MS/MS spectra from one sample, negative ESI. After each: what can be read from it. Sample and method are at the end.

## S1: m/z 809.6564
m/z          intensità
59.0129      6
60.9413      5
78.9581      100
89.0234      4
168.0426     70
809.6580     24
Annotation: Tentative composition C47H90N2O6P-. A better scan would help confirm this. tR 739 s.

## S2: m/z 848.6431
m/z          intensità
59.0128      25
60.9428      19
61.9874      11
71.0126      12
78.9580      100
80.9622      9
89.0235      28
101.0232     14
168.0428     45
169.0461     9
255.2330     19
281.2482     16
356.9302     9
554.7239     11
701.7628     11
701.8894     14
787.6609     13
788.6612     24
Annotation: Tentative composition C47H91ClNO9-. Another ion of the same compound would help confirm this. tR 748 s.

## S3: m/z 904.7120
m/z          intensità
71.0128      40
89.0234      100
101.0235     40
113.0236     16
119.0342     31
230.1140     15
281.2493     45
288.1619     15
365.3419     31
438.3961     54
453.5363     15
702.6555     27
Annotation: Tentative composition C50H98NO12-. A better scan would help confirm this. tR 757 s.

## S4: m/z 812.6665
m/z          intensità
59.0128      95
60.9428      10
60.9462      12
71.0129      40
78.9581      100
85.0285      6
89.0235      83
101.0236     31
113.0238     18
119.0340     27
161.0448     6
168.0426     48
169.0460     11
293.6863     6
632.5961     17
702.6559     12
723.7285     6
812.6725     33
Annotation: Tentative composition C47H90NO9-. A better scan would help confirm this. tR 739 s.

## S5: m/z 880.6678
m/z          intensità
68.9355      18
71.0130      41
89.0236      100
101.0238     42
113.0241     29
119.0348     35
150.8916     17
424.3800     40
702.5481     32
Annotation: Tentative composition C48H95ClNO10-. Another ion of the same compound would help confirm this. tR 740 s.

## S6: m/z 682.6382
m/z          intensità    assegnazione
60.9449      30
88.0395      13
119.9903     11
143.0105     13
213.0154     31
239.2288     11
267.2334     16           C17H31O2-
269.2495     30           C17H33O2-
281.2502     29           C18H33O2-
323.3323     94           C22H43O-
351.3286     12           C23H43O2-
369.3386     71           C23H45O3-
373.1589     11
412.3812     23           C25H50NO3-
424.3795     24
453.0300     61
454.0407     14
682.6370     100          C42H84NO5- precursor
Annotation: C42H84NO5-; most likely C42H85NO5 as [M-H]-. No structure assigned. A better scan would help confirm this. tR 761 s.

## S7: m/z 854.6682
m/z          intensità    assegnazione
78.9583      6
168.0422     6
281.2489     100          C18H33O2-
365.3429     29           C24H45O2-
Annotation: C49H93NO8P-; most likely C49H94NO8P as [M-H]-. No structure assigned. tR 751 s.
Structure candidates for C49H94NO8P [M-H]-, most likely first: CCCCCCCCC=CCCCCCCCCCCCCCC(=O)OCC(COP(=O)(O)OCCN(C)C)OC(=O)CCCCCCCC=CCCCCCCCC (8%); CCCCCCC=CCCCCCCCCCC(=O)OCC(COP(=O)(O)OCCN(C)C)OC(=O)CCCCCCCCCCCCCC=CCCCCCCCC (7%); something else (85%)

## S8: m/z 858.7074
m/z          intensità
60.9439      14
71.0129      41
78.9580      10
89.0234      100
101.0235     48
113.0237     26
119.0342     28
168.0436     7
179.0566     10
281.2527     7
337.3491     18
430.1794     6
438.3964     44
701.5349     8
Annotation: Tentative composition C49H96NO10-. tR 756 s.

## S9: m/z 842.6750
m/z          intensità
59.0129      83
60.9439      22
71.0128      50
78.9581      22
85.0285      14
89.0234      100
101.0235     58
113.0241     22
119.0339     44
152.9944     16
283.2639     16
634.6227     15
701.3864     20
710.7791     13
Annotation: Tentative composition C48H92NO10-. A better scan would help confirm this. tR 753 s.

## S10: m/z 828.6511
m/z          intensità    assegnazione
59.0128      21
60.9454      5
71.0128      8
78.9580      5
89.0232      16
101.0236     8
113.0233     6
119.0339     6
168.0426     4
255.2333     100          C16H31O2-
281.2495     8            C18H33O2-
301.7038     5
337.3124     3
365.3432     36           C24H45O2-
422.3992     5
Annotation: Likely the lipid PE 42:1 (C47H92NO8P, [M-H]-). A better scan would help confirm this. The spectrum may be mixed. tR 752 s.

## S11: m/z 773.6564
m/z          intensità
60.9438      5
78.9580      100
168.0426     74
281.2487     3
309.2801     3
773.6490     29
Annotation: Tentative composition C44H90N2O6P-. Another ion of the same compound would help confirm this. tR 743 s.

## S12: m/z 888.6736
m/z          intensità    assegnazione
78.9579      11
89.0236      12
168.0428     14           C8H8O4-•
253.2184     17           C16H29O2-
255.2331     14           C16H31O2-
281.2490     100          C18H33O2-
339.3272     40           C22H43O2-
432.7978     10
702.3569     20
Annotation: A weak lead: PE 42:1, C47H92NO8P, [M+CH3COO]-. Another ion of the same compound would help confirm this. tR 762 s.

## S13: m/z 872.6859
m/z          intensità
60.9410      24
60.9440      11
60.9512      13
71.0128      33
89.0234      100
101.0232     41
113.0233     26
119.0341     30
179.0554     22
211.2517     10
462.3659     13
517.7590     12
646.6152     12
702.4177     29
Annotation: Tentative composition C49H94NO11-. A better scan would help confirm this. tR 761 s.

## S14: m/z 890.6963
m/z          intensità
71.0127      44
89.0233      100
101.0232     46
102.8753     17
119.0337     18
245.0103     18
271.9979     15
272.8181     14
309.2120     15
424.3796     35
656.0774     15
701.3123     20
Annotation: Tentative composition C49H96NO12-. Another ion of the same compound would help confirm this. tR 741 s.

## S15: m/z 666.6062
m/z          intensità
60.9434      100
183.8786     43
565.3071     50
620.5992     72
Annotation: Tentative composition C41H80NO5-. Some main peaks are unassigned, so the spectrum may be mixed. tR 761 s.

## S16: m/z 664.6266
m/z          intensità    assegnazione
60.9444      16
126.8492     8
152.8585     9
225.2217     17
255.2334     26           C16H31O2-
267.2338     100          C17H31O2-
280.2665     12           C18H34NO-
283.7425     8
342.2635     10
364.3587     36
365.3446     70           C24H45O2-
390.3758     19           C26H48NO-
406.3698     44           C26H48NO2-
408.3871     80           C26H50NO2-
420.3855     68           C27H50NO2-
424.3755     10
628.6135     11
664.6269     47           C42H82NO4- precursor
Annotation: A weak lead: Cer 42:1;O3, C42H83NO4, [M-H]-. tR 741 s.

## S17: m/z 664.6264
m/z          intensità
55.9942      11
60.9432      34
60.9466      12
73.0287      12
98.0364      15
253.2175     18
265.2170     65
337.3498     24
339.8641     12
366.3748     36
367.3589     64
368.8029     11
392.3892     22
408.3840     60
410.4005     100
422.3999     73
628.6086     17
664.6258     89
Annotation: Losses from the precursor: 2 H2O to 628.6086. Small ions: 98.0364 C3H4N3O-. tR 763 s.

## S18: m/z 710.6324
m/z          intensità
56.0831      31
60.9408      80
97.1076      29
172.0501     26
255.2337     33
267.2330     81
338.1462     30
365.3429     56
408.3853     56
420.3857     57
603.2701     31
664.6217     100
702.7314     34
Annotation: Tentative composition C43H84NO6-. tR 743 s.

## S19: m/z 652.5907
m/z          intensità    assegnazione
60.9432      18
60.9464      28
111.1087     14
239.2366     24
267.2334     20           C17H31O2-
269.2497     17           C17H33O2-
281.2487     100
294.2806     14           C19H36NO-
321.3178     16           C22H41O-
338.3432     47           C22H44NO-
339.3274     61           C22H43O2-
352.3604     20           C23H46NO-
358.8497     15
364.3555     20
380.3564     51           C24H46NO2-
382.3696     89           C24H48NO2-
394.3707     71           C25H48NO2-
462.2493     16
Annotation: Tentative composition C40H78NO5-. Another ion of the same compound would help confirm this. The spectrum may be mixed. tR 753 s.

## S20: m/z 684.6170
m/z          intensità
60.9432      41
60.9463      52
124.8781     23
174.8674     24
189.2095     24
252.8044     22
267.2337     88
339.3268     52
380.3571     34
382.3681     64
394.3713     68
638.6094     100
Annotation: The ion is C41H82NO6-. A better scan would help confirm this. tR 745 s.

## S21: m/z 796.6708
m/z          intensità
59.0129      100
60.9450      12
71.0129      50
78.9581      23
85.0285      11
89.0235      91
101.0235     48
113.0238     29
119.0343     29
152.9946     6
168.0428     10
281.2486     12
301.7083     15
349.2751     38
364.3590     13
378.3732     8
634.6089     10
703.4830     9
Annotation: Tentative composition C47H90NO8-. A better scan would help confirm this. tR 748 s.

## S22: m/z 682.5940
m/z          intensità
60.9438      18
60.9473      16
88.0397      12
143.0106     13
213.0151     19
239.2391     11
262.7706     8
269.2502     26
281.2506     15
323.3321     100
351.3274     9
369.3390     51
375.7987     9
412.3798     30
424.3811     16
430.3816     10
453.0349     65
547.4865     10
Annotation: The ion is C42H81ClNO3-. Another ion of the same compound would help confirm this. The spectrum may be mixed. tR 761 s.

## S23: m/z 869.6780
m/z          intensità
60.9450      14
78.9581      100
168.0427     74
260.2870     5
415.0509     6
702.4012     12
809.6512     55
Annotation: Tentative composition C49H94N2O8P-. Another ion of the same compound would help confirm this. tR 739 s.

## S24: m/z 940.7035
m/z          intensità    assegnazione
99.9125      4
162.2116     4
168.0428     6
273.9978     4            C5H9NO10P-
281.2489     100          C18H33O2-
307.2642     8
347.2522     4
391.3608     27           C26H47O2-
461.2702     5
616.4253     5
680.6494     5
702.3503     5
Annotation: C53H99NO10P-; most likely C52H98NO8P as [M+HCOO]-. No structure assigned. tR 755 s.

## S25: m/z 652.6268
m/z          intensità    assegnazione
60.9432      16
60.9464      18
88.1077      9
138.9746     10
192.0747     9
225.2227     12           C15H29O-
255.2334     21           C16H31O2-
267.2343     82           C17H31O2-
352.3602     30           C23H46NO-
353.3428     52           C23H45O2-
378.3747     20           C25H48NO-
382.3694     14           C24H48NO2-
394.3706     56           C25H48NO2-
396.3853     100          C25H50NO2-
408.3856     70           C26H50NO2-
634.6069     13
652.6292     52           C41H82NO4- precursor
Annotation: A weak lead: Cer 41:0;O3, C41H83NO4, [M-H]-. tR 765 s.

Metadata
Species: Danio rerio
Instrument: Thermo Q Exactive HF-X Orbitrap
Method: reversed phase C18, positive/negative switching, lipidomics
Material: muscle
Genotype: tango2 mutant
Time: 4 weeks
Sample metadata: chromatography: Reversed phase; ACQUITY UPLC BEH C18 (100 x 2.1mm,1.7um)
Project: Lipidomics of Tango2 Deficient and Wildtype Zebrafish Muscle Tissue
